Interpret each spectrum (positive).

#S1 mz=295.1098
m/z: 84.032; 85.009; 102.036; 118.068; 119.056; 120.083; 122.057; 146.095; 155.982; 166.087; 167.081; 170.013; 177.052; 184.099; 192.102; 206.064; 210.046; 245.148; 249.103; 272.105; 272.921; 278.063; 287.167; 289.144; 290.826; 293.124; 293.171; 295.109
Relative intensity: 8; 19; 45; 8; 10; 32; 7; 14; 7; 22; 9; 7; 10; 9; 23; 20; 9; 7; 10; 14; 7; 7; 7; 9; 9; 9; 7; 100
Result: Ion formula probably C14H19N2O3S+. This scan alone may not settle the call. Eluted at 2.3 min.

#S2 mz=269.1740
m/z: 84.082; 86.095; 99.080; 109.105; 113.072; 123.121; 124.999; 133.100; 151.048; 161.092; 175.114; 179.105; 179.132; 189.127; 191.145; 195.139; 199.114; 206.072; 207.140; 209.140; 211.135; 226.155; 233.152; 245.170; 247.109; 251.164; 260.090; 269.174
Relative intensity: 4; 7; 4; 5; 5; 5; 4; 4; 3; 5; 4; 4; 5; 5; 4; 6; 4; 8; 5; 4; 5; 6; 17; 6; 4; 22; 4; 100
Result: Mass differences fit 2 H2O to 233.152. Fragments with one fitting formula: 133.100 C10H13+. Eluted at 2.1 min.

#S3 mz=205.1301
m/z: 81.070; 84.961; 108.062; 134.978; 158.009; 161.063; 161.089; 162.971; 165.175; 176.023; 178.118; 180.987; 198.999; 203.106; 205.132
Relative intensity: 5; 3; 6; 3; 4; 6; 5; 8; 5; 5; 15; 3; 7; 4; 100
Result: Ion formula C10H18N2NaO+; adduct and structure open. Another ion of the same compound would help confirm this. Eluted at 2.6 min.

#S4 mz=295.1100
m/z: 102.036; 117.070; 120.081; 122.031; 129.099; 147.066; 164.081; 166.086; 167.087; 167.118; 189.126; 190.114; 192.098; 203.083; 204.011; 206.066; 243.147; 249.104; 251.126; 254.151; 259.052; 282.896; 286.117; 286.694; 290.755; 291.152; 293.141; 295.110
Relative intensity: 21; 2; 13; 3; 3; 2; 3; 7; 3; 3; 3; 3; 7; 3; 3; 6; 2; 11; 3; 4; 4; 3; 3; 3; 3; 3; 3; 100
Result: Ion formula probably C14H19N2O3S+. This scan alone may not settle the call. Eluted at 2.3 min.

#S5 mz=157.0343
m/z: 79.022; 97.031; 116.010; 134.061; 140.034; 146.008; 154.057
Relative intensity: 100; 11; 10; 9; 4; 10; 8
label: C2H7OS+; -; -; -; -; -; -
Result: Ion formula probably C4H13O2S2+. This scan alone may not settle the call. Confidence 0.87. Eluted at 2.4 min.

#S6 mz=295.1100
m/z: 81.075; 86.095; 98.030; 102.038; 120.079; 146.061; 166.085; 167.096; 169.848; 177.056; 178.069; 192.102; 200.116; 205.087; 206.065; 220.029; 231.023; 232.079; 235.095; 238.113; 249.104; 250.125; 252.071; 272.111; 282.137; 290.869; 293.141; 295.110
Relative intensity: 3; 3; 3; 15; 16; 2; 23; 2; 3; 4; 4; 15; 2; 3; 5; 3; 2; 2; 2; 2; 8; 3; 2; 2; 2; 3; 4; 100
label: -; C5H12N+; -; C4H8NS+; C8H10N+; -; C9H12NO2+; -; -; C13H7N+•; -; C11H14NO2+; -; -; -; C10H8N2O2S+•; -; C13H14NOS+; -; C12H18N2OS+•; C13H17N2OS+; -; -; -; -; -; -; precursor
Result: Likely formula C14H18N2O3S ([M+H]+, ion C14H19N2O3S+). Confidence 0.81. Eluted at 2.3 min.
Chance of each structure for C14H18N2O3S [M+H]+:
CC1NC(C(=O)NC(Cc2ccccc2)C(=O)O)CS1, p=14%
other, p=86%

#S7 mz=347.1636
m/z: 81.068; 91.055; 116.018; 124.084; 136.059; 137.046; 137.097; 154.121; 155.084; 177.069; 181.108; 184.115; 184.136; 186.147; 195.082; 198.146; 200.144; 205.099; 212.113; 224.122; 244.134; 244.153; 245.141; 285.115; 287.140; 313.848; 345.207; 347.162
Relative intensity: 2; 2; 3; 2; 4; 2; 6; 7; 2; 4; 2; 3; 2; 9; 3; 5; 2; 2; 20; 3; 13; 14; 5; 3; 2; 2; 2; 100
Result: No annotation. Eluted at 2.6 min.

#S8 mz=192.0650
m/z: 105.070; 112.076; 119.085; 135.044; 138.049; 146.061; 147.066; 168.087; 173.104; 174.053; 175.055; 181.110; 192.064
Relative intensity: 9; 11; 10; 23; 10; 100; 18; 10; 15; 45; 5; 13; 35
label: C8H9+; -; -; C8H7O2+; -; C9H8NO+; -; -; -; C10H8NO2+; -; -; precursor
Result: Likely (2-oxo-2,3-dihydro-1H-indol-3-yl)acetic acid, O=C(O)CC1C(O)=Nc2ccccc21 (C10H9NO3, [M+H]+). Likely class: Indoles and derivatives. Confidence 0.74. Eluted at 2.1 min.
Chance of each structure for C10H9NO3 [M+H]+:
(2-oxo-2,3-dihydro-1H-indol-3-yl)acetic acid, O=C(O)CC1C(O)=Nc2ccccc21, p=74%
4-hydroxy-1,2-dihydroquinoline-2-carboxylic acid, O=C(O)C1C=C(O)c2ccccc2N1, p=3%
other, p=23%

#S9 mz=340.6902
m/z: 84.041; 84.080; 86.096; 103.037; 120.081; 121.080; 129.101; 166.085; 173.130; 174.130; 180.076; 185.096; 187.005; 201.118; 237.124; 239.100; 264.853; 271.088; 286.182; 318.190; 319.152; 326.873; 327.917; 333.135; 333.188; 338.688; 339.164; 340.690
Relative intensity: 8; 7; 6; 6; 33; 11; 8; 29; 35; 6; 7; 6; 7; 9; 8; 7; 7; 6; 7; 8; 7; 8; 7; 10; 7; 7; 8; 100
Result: Fragments with one fitting formula: 120.081 C8H10N+, 86.096 C5H12N+, 84.080 C5H10N+. Possible markers: 120.081 (phenylalanine immonium), 86.096 (leucine or isoleucine immonium), 84.080 (lysine or pipecolate immonium). Eluted at 2.0 min.

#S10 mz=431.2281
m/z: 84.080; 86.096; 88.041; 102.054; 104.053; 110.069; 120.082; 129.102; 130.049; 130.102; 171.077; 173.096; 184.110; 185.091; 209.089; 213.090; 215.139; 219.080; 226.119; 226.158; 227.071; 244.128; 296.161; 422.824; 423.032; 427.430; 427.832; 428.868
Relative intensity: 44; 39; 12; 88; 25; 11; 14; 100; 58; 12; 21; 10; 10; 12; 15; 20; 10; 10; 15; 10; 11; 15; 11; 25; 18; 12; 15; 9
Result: Fragments with one fitting formula: 130.049 C5H8NO3+, 129.102 C6H13N2O+, 102.054 C4H8NO2+, 86.096 C5H12N+, 84.080 C5H10N+. Possible markers: 86.096 (leucine or isoleucine immonium), 84.080 (lysine or pipecolate immonium). Eluted at 2.2 min.

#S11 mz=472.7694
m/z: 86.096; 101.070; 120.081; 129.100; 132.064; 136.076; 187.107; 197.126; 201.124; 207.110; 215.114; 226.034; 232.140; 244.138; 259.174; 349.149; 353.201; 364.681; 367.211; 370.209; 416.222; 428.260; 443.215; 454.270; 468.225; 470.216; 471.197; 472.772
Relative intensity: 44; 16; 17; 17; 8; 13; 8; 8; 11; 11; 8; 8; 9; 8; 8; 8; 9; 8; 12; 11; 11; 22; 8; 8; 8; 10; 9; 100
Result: Fragments with one fitting formula: 132.064 C5H10NO3+, 120.081 C8H10N+, 101.070 C4H9N2O+, 86.096 C5H12N+. Possible markers: 120.081 (phenylalanine immonium), 86.096 (leucine or isoleucine immonium). Eluted at 2.1 min.

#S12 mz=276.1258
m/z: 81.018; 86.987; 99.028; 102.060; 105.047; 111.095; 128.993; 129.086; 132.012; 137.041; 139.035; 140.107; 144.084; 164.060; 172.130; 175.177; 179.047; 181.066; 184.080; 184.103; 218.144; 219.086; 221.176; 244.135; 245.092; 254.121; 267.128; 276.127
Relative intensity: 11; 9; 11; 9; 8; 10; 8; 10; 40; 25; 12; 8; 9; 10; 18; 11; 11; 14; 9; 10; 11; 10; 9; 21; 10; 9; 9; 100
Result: Mass differences fit C5H8O4 to 144.084. Fragments with one fitting formula: 140.107 C8H14NO+. Eluted at 2.3 min.

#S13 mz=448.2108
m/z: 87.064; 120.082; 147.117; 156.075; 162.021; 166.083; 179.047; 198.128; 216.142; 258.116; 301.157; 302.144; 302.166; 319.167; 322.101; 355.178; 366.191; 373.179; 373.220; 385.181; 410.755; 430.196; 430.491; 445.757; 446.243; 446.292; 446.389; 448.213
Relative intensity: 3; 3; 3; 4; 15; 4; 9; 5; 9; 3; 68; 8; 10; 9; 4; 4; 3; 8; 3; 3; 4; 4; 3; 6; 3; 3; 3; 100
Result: Mass differences fit C2H5NO2 to 373.179, C5H7NO3 to 319.167. Eluted at 2.5 min.

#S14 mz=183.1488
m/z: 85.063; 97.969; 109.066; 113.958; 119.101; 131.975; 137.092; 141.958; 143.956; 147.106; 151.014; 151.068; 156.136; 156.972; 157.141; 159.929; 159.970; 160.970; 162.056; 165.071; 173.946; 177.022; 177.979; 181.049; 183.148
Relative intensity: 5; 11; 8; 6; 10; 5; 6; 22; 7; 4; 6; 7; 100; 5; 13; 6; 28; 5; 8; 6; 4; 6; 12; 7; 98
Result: Ion formula C10H19N2O+; adduct and structure open. This scan alone may not settle the call. Much of the strong signal is not assigned to this ion. Eluted at 2.6 min.

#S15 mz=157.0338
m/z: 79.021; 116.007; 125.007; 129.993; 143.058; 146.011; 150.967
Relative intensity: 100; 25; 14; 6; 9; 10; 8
label: C2H7OS+; -; -; -; -; -; -
Result: Ion formula probably C4H13O2S2+. Confidence 0.89. Eluted at 2.5 min.

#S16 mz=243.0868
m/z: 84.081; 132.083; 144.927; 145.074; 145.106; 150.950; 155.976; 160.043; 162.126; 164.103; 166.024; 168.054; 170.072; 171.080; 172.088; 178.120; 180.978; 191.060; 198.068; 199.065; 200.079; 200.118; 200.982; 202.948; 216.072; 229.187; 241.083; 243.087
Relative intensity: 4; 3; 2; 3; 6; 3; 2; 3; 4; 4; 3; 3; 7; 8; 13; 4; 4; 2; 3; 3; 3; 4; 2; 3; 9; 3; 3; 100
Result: Ion formula probably C12H11N4O2+. Eluted at 2.3 min.

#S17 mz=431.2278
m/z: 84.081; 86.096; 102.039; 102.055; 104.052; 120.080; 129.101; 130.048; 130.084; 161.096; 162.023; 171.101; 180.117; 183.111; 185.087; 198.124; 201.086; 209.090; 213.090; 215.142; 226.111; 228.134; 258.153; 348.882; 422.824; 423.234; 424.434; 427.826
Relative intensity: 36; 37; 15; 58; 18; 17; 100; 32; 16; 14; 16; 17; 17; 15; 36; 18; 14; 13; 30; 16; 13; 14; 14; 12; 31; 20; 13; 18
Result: Fragments with one fitting formula: 120.080 C8H10N+, 102.055 C4H8NO2+, 86.096 C5H12N+, 84.081 C5H10N+. Possible markers: 120.080 (phenylalanine immonium), 86.096 (leucine or isoleucine immonium), 84.081 (lysine or pipecolate immonium). Eluted at 2.3 min.

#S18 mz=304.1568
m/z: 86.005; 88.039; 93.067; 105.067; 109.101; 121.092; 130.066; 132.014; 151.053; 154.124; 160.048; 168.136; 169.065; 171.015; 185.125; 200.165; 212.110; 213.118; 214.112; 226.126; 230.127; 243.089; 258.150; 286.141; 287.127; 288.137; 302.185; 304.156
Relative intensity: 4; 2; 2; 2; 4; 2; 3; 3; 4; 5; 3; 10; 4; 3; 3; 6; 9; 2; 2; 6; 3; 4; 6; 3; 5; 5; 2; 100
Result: Mass differences fit CH2O2 to 258.150. Fragments with one fitting formula: 109.101 C8H13+, 88.039 C3H6NO2+. Eluted at 2.5 min.

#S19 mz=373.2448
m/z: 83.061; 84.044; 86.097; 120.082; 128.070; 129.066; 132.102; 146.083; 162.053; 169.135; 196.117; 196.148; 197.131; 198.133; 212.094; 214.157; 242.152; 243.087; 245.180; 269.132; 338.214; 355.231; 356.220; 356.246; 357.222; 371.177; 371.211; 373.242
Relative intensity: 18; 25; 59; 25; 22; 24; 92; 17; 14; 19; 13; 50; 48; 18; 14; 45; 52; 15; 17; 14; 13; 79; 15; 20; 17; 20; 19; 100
label: C4H7N2+; C4H6NO+; C5H12N+; -; C6H10NO2+; C5H9N2O2+; C6H14NO2+; C9H10N2+•; C7H6N4O+•; -; C7H18NO5+; -; C15H17+; -; -; C15H20N+; C16H20NO+; -; -; -; -; C17H31N4O4+; -; -; C17H31N3O5+•; -; -; precursor
Result: Ion formula probably C17H33N4O5+. Confidence 0.76. Eluted at 2.1 min.
Chance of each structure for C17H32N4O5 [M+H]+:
Gln-Ile-Leu, CCC(C)C(NC(=O)C(N)CCC(N)=O)C(=O)NC(CC(C)C)C(=O)O, p=13%
Gln-Ile-Ile, CCC(C)C(NC(=O)C(NC(=O)C(N)CCC(N)=O)C(C)CC)C(=O)O, p=10%
Gln-Leu-Leu, CC(C)CC(NC(=O)C(CC(C)C)NC(=O)C(N)CCC(N)=O)C(=O)O, p=8%
Gln-Leu-Ile, CCC(C)C(NC(=O)C(CC(C)C)NC(=O)C(N)CCC(N)=O)C(=O)O, p=4%
other, p=65%

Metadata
Organism: Mus musculus
Instrument: maXis
Health: autism spectrum disorder model
Title: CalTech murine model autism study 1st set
